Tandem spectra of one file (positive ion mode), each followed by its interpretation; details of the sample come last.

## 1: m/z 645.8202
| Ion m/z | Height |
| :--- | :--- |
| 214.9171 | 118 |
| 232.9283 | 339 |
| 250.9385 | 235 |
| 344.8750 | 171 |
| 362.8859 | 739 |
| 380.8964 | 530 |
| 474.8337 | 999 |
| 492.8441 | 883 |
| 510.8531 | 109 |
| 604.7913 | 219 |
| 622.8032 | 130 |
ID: Reads as inorganic or metal-containing ion. (p = 0.80). RT 1.7 min.

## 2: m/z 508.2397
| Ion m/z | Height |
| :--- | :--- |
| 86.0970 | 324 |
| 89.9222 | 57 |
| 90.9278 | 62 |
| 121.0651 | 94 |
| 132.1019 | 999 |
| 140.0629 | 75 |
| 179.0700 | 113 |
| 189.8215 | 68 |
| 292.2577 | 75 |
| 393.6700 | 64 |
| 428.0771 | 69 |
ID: Ion formula probably C22H38NO12+. This scan alone may not settle the call. (p = 0.79). RT 2.0 min.
Peaks:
- 86.0970 C5H12N+
- 121.0651 C8H9O+
- 132.1019 C6H14NO2+
- 179.0700 C10H11O3+

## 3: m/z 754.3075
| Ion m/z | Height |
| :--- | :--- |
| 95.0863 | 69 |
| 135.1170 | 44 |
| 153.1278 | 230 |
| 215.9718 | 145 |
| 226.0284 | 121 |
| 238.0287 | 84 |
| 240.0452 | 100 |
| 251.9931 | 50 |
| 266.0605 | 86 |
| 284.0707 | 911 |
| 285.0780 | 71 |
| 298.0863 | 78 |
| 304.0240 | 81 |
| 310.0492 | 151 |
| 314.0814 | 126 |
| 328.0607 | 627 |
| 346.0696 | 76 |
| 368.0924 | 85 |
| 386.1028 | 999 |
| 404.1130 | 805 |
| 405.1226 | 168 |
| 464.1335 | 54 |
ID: Candidate ion formulas, none certain: C31H52N3O16S+ (100% of fragment height); C39H48NO14+ (96% of fragment height). Assuming C31H52N3O16S+: fragment formulas: 464.1335 C17H26N3O10S+, 153.1278 C10H17O+, 135.1170 C10H15+, 95.0863 C7H11+. RT 3.5 min.

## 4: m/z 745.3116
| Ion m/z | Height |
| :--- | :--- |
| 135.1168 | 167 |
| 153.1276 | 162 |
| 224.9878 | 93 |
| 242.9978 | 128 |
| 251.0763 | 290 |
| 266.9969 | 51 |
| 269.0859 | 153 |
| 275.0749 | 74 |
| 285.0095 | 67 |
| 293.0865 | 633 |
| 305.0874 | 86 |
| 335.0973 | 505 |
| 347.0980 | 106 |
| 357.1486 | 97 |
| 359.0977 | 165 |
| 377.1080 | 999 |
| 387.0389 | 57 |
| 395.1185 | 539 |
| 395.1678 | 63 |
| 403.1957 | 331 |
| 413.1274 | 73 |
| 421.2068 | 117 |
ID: Neutral losses: C12H20O10 to 421.2068. Fragments with one fitting formula: 135.1168 C10H15+. RT 3.5 min.

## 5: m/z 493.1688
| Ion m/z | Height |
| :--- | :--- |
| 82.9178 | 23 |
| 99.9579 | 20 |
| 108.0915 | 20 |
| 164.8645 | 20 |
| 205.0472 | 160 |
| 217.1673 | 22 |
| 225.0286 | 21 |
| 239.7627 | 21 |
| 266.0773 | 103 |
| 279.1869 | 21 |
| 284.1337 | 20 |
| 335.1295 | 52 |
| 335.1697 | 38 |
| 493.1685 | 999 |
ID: C22H30NaO11+; most likely C22H30O11 as [M+Na]+. No structure assigned. This scan alone may not settle the call. (p = 0.91). RT 3.5 min.
Peaks:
- 205.0472 C9H10NaO4+
- 266.0773 C11H15NaO6+•
- 335.1295 C21H19O4+
- 493.1685 C22H30NaO11+ precursor
Possible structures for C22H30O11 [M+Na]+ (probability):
- COc1cc(C(O)C(CO)Oc2c(OC)cc(C(O)C(O)CO)cc2OC)cc(OC)c1O (in silico), p=16%
- not listed, p=84%

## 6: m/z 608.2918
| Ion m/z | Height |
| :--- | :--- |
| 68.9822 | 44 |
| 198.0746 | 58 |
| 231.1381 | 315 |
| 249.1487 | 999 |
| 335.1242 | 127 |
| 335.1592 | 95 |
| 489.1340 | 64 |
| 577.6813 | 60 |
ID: Ion formula probably C27H46NO14+. (p = 0.68). RT 3.6 min.
Peaks:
- 231.1381 C15H19O2+
- 249.1487 C15H21O3+

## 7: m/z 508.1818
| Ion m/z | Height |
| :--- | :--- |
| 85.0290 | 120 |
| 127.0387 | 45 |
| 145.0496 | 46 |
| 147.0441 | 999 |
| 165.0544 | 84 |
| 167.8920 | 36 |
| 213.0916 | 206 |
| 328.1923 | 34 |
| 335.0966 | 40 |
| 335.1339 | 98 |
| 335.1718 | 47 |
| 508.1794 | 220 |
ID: Ion formula probably C24H30NO11+. (p = 0.61). RT 3.7 min.
Peaks:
- 85.0290 C4H5O2+
- 127.0387 C6H7O3+
- 145.0496 C6H9O4+
- 147.0441 C9H7O2+
- 165.0544 C9H9O3+
- 213.0916 C14H13O2+
- 335.1339 C14H23O9+
- 508.1794 C24H30NO11+ precursor

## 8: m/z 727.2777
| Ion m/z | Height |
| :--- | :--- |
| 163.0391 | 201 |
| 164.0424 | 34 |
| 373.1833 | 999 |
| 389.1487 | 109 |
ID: Candidate ion formulas, none certain: C29H47N2O19+ (95% of fragment height). RT 3.7 min.

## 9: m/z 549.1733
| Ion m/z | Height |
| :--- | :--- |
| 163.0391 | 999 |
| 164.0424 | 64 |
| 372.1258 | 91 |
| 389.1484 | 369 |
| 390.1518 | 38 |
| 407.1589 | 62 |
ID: Candidate ion formulas, none certain: C25H29N2O12+ (97% of fragment height). RT 3.7 min.

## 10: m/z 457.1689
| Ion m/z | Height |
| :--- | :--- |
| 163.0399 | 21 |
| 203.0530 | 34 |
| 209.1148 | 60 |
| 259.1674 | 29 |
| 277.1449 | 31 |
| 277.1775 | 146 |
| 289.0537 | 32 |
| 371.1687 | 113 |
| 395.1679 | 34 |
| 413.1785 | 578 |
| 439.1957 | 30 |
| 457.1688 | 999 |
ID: C19H30NaO11+; most likely C19H30O11 as [M+Na]+. No structure assigned. (p = 0.88). RT 4.0 min.
Peaks:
- 203.0530 C6H12NaO6+
- 209.1148 C10H18NaO3+
- 259.1674 C15H24NaO2+
- 277.1449 C16H21O4+
- 277.1775 C15H26NaO3+
- 289.0537 C9H14NaO9+
- 371.1687 C16H28NaO8+ loss of C3H2O3
- 395.1679 C18H28NaO8+ loss of CH2O3
- 413.1785 C18H30NaO9+ loss of CO2
- 457.1688 C19H30NaO11+ precursor

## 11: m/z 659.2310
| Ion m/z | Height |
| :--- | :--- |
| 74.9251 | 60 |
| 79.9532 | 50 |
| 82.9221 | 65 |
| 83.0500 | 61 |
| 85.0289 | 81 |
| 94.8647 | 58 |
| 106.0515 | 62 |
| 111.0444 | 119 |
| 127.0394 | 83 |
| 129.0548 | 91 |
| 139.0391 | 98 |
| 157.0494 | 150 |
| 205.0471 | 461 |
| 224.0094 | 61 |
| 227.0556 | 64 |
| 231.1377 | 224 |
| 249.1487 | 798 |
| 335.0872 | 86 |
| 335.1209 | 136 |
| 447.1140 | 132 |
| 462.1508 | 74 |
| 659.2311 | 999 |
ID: Ion formula probably C31H40NaO14+. This scan alone may not settle the call. (p = 0.77). RT 4.0 min.
Peaks:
- 83.0500 C5H7O+
- 85.0289 C4H5O2+
- 111.0444 C6H7O2+
- 127.0394 C6H7O3+
- 129.0548 C6H9O3+
- 139.0391 C7H7O3+
- 157.0494 C7H9O4+
- 205.0471 C9H10NaO4+
- 227.0556 C10H11O6+
- 231.1377 C15H19O2+
- 249.1487 C15H21O3+
- 659.2311 C31H40NaO14+ precursor

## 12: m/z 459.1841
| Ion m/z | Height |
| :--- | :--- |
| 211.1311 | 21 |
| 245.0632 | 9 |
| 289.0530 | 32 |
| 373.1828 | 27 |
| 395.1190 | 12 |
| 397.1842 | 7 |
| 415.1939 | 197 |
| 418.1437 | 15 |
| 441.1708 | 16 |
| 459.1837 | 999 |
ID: C19H32NaO11+; most likely C19H32O11 as [M+Na]+. No structure assigned. (p = 0.86). RT 4.1 min.
Peaks:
- 211.1311 C10H20NaO3+
- 245.0632 C8H14NaO7+
- 289.0530 C9H14NaO9+
- 373.1828 C16H30NaO8+ loss of C3H2O3
- 415.1939 C18H32NaO9+ loss of CO2
- 459.1837 C19H32NaO11+ precursor

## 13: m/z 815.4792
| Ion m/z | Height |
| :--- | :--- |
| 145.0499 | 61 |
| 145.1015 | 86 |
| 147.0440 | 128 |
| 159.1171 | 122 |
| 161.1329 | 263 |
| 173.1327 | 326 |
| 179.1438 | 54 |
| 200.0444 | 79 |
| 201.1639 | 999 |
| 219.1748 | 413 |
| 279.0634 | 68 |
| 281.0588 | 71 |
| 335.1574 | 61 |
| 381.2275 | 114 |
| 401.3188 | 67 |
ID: Ion formula probably C42H71O15+. (p = 0.70). RT 4.2 min.
Peaks:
- 145.0499 C6H9O4+
- 145.1015 C11H13+
- 147.0440 C9H7O2+
- 159.1171 C12H15+
- 161.1329 C12H17+
- 173.1327 C13H17+
- 179.1438 C12H19O+
- 201.1639 C15H21+
- 219.1748 C15H23O+
- 381.2275 C21H33O6+
Possible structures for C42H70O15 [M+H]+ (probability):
- CC1(C)CC2C3=CCC4C5(C)CCC(OC6OC(CO)C(O)C(O)C6O)C(C)(CO)C5C(O)CC4(C)C3(C)CC(OC3OC(CO)C(O)C(O)C3O)C2(C)CC1O, p=10%
- not listed, p=90%

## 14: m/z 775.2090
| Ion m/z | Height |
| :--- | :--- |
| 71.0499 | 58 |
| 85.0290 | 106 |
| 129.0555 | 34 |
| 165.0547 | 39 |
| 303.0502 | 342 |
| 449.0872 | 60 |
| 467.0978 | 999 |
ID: C36H39O19+; most likely C36H38O19 as [M+H]+. No structure assigned. (p = 0.89). RT 4.3 min.
Peaks:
- 71.0499 C4H7O+
- 85.0290 C4H5O2+
- 303.0502 C15H11O7+
- 449.0872 C24H17O9+
- 467.0978 C24H19O10+

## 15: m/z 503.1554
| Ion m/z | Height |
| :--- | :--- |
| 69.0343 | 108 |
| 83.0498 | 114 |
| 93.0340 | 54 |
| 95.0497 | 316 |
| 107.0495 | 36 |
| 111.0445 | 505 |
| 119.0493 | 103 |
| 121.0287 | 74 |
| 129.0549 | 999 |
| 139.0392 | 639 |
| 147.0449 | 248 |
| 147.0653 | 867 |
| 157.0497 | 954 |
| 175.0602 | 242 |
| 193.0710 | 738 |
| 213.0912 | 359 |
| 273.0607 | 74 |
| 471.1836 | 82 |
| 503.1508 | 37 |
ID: C25H27O11+; most likely C25H26O11 as [M+H]+. No structure assigned. (p = 0.86). RT 4.3 min.
Peaks:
- 69.0343 C4H5O+
- 83.0498 C5H7O+
- 93.0340 C6H5O+
- 95.0497 C6H7O+
- 111.0445 C6H7O2+
- 119.0493 C8H7O+
- 121.0287 C7H5O2+
- 129.0549 C6H9O3+
- 139.0392 C7H7O3+
- 147.0449 C9H7O2+
- 147.0653 C6H11O4+
- 157.0497 C7H9O4+
- 175.0602 C7H11O5+
- 193.0710 C7H13O6+
- 213.0912 C14H13O2+
- 273.0607 C11H13O8+
- 503.1508 C25H27O11+ precursor

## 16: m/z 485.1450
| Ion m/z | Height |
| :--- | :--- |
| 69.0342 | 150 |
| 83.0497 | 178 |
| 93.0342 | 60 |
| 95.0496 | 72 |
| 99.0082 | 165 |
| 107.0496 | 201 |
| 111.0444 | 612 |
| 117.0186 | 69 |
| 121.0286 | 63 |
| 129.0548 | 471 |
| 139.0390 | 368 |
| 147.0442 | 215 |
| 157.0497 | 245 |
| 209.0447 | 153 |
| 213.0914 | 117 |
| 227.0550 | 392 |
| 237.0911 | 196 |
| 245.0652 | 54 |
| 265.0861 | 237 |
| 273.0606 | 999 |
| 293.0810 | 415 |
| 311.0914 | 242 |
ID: Ion formula probably C25H25O10+. (p = 0.82). RT 4.3 min.
Peaks:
- 69.0342 C4H5O+
- 83.0497 C5H7O+
- 93.0342 C6H5O+
- 95.0496 C6H7O+
- 99.0082 C4H3O3+
- 107.0496 C7H7O+
- 111.0444 C6H7O2+
- 117.0186 C4H5O4+
- 121.0286 C7H5O2+
- 129.0548 C6H9O3+
- 139.0390 C7H7O3+
- 147.0442 C9H7O2+
- 157.0497 C7H9O4+
- 209.0447 C10H9O5+
- 213.0914 C14H13O2+
- 227.0550 C10H11O6+
- 237.0911 C16H13O2+
- 245.0652 C10H13O7+
- 265.0861 C17H13O3+
- 273.0606 C11H13O8+
- 293.0810 C18H13O4+
- 311.0914 C18H15O5+

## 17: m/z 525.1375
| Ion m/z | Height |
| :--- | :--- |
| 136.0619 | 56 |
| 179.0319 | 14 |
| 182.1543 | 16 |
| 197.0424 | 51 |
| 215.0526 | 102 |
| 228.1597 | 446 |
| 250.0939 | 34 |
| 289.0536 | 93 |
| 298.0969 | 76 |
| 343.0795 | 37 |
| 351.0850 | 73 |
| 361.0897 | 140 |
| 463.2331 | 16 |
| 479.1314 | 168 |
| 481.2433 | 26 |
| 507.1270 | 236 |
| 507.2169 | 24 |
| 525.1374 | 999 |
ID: C25H26NaO11+; most likely C25H26O11 as [M+Na]+. No structure assigned. Class: Organooxygen compounds. (p = 0.95). RT 4.3 min.
Peaks:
- 197.0424 C7H10NaO5+
- 215.0526 C7H12NaO6+
- 289.0536 C9H14NaO9+
- 298.0969 C19H15NaO2+•
- 343.0795 C16H16NaO7+
- 351.0850 C18H16NaO6+
- 361.0897 C16H18NaO8+
- 479.1314 C24H24NaO9+ loss of CH2O2
- 507.1270 C25H24NaO10+ loss of H2O
- 525.1374 C25H26NaO11+ precursor

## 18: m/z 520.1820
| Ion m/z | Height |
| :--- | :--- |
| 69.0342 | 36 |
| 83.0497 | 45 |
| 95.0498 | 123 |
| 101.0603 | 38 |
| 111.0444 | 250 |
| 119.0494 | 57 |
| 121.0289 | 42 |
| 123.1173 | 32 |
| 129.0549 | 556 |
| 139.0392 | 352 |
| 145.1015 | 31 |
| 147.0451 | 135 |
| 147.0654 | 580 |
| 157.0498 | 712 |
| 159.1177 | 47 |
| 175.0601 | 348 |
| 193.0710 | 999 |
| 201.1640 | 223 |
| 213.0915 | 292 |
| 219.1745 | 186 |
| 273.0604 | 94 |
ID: Ion formula probably C25H30NO11+. (p = 0.51). RT 4.3 min.
Peaks:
- 83.0497 C5H7O+
- 95.0498 C6H7O+
- 111.0444 C6H7O2+
- 119.0494 C8H7O+
- 121.0289 C7H5O2+
- 129.0549 C6H9O3+
- 139.0392 C7H7O3+
- 147.0451 C9H7O2+
- 147.0654 C6H11O4+
- 157.0498 C7H9O4+
- 159.1177 C12H15+
- 175.0601 C7H11O5+
- 193.0710 C7H13O6+
- 201.1640 C15H21+
- 213.0915 C14H13O2+
- 219.1745 C15H23O+
- 273.0604 C11H13O8+

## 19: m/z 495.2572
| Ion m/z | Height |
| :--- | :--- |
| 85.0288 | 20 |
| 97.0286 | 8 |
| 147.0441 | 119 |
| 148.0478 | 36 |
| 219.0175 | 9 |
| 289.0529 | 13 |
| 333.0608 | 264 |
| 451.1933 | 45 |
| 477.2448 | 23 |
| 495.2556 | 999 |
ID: Ion formula probably C24H40NaO9+. This scan alone may not settle the call. RT 4.3 min.

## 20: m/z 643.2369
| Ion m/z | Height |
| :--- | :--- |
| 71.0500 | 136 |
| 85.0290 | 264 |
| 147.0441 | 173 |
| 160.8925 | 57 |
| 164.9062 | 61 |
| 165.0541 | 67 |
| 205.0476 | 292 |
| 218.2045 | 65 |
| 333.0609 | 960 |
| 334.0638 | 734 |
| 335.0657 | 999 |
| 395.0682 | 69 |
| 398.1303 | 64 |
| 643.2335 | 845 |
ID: Fragments with one fitting formula: 85.0290 C4H5O2+, 71.0500 C4H7O+. RT 4.3 min.

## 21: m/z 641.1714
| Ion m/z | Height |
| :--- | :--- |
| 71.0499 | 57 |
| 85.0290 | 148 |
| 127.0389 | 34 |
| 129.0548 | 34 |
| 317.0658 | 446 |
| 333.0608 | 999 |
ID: Likely RH-Mpap, COc1cc(O)c2c(=O)c(OC3OC(CO)C(O)C(O)C3OC3OC(CO)C(O)C(O)C3O)c(-c3ccc(O)c(O)c3)oc2c1 or a close isomer (C28H32O17, [M+H]+). Class: Flavonoids. (p = 0.82). RT 4.4 min.
Peaks:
- 71.0499 C4H7O+
- 85.0290 C4H5O2+
- 317.0658 C16H13O7+
- 333.0608 C16H13O8+

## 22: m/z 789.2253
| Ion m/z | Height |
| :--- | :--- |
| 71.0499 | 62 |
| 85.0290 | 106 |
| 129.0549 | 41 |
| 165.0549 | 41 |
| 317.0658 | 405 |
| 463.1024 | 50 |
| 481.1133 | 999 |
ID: C37H41O19+; most likely C37H40O19 as [M+H]+. No structure assigned. (p = 0.90). RT 4.5 min.
Peaks:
- 71.0499 C4H7O+
- 85.0290 C4H5O2+
- 129.0549 C6H9O3+
- 165.0549 C9H9O3+
- 317.0658 C16H13O7+
- 463.1024 C25H19O9+
- 481.1133 C25H21O10+

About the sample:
Sample origin: Coreopsis lanceolata
MS platform: Orbitrap Fusion
Setting: botanical garden, adult live plants
Material: leaf
Dataset: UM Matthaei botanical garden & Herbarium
Tags: Plant peptides
